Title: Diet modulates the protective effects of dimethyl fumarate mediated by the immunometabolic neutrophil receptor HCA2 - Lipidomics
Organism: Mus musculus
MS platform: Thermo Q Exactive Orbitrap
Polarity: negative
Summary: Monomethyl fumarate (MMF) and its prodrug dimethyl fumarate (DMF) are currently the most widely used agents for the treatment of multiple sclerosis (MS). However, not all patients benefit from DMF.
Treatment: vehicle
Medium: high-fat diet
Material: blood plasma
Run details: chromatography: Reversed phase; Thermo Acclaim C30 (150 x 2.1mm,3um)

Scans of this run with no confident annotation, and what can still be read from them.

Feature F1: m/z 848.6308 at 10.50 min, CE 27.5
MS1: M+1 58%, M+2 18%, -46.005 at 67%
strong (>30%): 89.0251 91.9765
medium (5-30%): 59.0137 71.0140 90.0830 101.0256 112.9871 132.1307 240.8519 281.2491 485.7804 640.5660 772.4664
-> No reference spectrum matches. Formula: undetermined. Fragments with one fitting formula: 89.0251 C3H5O3-, 71.0140 C3H3O2-, 59.0137 C2H3O2-. Possible markers: 89.0251 (lactate).

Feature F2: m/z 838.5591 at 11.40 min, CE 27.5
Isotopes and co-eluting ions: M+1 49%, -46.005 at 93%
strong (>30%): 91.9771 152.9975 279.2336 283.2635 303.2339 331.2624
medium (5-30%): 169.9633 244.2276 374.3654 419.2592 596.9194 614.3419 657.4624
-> Tentative composition C46H81NO10P-. Likely class: Glycerophospholipids.
Fragment ions: 374.3654 C22H48NO3-; 331.2624 C22H35O2-; 303.2339 C20H31O2-; 283.2635 C18H35O2-; 279.2336 C18H31O2-; 244.2276 C14H30NO2-; 152.9975 C3H6O5P-

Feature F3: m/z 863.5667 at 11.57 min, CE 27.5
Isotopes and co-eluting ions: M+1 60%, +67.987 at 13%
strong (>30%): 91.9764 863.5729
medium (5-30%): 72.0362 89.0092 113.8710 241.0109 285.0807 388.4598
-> Probably PI 36:1, C45H85O13P, as [M-H]-.
Fragment ions: 863.5729 C45H84O13P- precursor; 241.0109 C6H10O8P-
